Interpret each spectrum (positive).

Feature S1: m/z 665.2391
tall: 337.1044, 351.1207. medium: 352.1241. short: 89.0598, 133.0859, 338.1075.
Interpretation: Small ions: 89.0598 C4H9O2+. Tentative formulas, best first: C27H41N2O17+ (score 0.20, explains 100%); C30H42NaO15+ (score 0.11, explains 97%). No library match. RT = 4.1 min

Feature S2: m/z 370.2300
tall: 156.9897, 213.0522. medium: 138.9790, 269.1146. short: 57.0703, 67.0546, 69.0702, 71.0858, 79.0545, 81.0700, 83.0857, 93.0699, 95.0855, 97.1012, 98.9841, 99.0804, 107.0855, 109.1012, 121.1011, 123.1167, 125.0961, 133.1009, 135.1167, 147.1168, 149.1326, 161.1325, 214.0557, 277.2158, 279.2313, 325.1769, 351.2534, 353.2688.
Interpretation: Small ions: 121.1011 C9H13+, 109.1012 C8H13+, 107.0855 C8H11+, 95.0855 C7H11+, 93.0699 C7H9+, 81.0700 C6H9+, 71.0858 C5H11+, 67.0546 C5H7+. No confident formula. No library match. RT = 4.2 min

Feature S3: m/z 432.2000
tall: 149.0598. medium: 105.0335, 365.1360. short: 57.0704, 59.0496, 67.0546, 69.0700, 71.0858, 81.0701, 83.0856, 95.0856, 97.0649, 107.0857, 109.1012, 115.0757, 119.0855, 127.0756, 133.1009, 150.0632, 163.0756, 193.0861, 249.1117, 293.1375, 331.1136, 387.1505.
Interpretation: Small ions: 109.1012 C8H13+, 95.0856 C7H11+, 59.0496 C3H7O+, 57.0704 C4H9+. Tentative formulas, best first: C23H30NO7+ (score 0.26, explains 92%). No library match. RT = 4.2 min

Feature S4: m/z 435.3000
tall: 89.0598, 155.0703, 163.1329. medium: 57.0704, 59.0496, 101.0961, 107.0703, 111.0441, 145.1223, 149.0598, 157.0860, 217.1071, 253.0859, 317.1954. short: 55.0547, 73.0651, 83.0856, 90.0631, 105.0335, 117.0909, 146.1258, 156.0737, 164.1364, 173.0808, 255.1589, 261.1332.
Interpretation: Small ions: 163.1329 C8H19O3+, 107.0703 C4H11O3+, 89.0598 C4H9O2+, 83.0856 C6H11+, 59.0496 C3H7O+, 57.0704 C4H9+, 55.0547 C4H7+. No confident formula. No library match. RT = 4.2 min

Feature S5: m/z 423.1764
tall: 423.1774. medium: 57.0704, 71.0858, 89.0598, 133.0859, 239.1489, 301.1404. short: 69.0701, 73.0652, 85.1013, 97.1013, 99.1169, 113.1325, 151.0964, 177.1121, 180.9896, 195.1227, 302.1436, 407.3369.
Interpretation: Likely formula C23H28O6 ([M+Na]+, ion C23H28NaO6+). Likely class: Benzene and substituted derivatives. Another ion of the same compound would help confirm this. RT = 4.5 min.
Peak formulas, by exact mass: m/z 57.0704 C4H9+; m/z 71.0858 C5H11+; m/z 85.1013 C6H13+; m/z 97.1013 C7H13+; m/z 99.1169 C7H15+; m/z 151.0964 C6H15O4+; m/z 301.1404 C16H22NaO4+; m/z 423.1774 C23H28NaO6+ (precursor)

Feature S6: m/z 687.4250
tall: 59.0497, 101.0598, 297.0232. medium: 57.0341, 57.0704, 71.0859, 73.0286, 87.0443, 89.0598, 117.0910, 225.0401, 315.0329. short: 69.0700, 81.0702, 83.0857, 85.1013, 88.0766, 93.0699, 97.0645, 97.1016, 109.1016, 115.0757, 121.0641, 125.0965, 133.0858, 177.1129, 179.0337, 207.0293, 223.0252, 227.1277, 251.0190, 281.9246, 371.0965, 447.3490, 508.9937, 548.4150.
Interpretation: Small ions: 125.0965 C8H13O+, 109.1016 C8H13+, 97.1016 C7H13+, 93.0699 C7H9+, 89.0598 C4H9O2+, 88.0766 C4H10NO+, 87.0443 C4H7O2+, 85.1013 C6H13+, 83.0857 C6H11+, 81.0702 C6H9+, 73.0286 C3H5O2+, 71.0859 C5H11+, 69.0700 C5H9+, 59.0497 C3H7O+, 57.0704 C4H9+, 57.0341 C3H5O+. Tentative formulas, best first: C36H64O10P+ (score 0.11, explains 100%). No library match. RT = 5.7 min

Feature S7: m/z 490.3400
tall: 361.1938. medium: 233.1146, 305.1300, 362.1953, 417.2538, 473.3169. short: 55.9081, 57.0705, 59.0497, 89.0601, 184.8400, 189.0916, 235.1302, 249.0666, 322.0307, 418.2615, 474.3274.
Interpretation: Small ions: 89.0601 C4H9O2+, 59.0497 C3H7O+, 57.0705 C4H9+. Tentative formulas, best first: C31H44N3O2+ (score 0.31, explains 83%). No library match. RT = 5.7 min

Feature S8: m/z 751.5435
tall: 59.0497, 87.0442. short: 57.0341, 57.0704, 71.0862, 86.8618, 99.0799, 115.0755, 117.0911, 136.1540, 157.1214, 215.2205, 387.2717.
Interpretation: Small ions: 87.0442 C4H7O2+, 71.0862 C5H11+, 59.0497 C3H7O+, 57.0704 C4H9+, 57.0341 C3H5O+. Tentative formulas, best first: C40H80O10P+ (score 0.15, explains 85%). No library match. RT = 6.0 min

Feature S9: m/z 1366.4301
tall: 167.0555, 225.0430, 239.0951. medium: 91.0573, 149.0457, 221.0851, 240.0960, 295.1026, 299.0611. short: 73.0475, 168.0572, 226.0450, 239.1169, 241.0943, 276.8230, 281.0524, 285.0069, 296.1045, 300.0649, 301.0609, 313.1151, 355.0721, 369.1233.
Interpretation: Reads as siloxane background ion. RT = 6.2 min

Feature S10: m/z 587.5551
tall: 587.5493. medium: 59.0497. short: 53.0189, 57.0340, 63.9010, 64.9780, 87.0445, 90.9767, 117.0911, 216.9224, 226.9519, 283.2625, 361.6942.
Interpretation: Small ions: 87.0445 C4H7O2+, 59.0497 C3H7O+, 57.0340 C3H5O+. No confident formula. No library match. RT = 6.7 min

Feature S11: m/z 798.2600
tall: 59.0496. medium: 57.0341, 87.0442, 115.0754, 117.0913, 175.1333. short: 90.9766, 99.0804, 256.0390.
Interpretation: Small ions: 87.0442 C4H7O2+, 59.0496 C3H7O+, 57.0341 C3H5O+. No confident formula. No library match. RT = 6.9 min

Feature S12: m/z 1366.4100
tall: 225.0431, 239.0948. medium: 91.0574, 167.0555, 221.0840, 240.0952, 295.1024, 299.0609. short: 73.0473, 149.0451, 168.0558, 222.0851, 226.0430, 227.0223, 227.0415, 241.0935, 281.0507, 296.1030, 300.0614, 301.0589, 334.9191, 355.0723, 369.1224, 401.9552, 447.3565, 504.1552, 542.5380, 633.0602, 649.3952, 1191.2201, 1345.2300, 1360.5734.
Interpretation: Reads as siloxane background ion. RT = 7.1 min

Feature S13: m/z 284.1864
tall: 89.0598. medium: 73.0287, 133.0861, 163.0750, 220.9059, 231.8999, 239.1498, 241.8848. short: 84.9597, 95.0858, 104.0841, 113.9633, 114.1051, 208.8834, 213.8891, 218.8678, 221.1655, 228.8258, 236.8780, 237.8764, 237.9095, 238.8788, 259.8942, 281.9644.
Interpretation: Ion formula probably C15H26NO4+. This scan alone may not settle the call. RT = 8.0 min

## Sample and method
Organism: Homo sapiens
Acquired on: Q Exactive
Study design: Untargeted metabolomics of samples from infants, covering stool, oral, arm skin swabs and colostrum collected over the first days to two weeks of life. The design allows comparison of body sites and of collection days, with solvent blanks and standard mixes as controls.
Sample metadata: time: day 1; extract: ethanol-water (9:1); method: C18 reverse phase, positive ESI, Q Exactive; material: oral cavity swab
Repository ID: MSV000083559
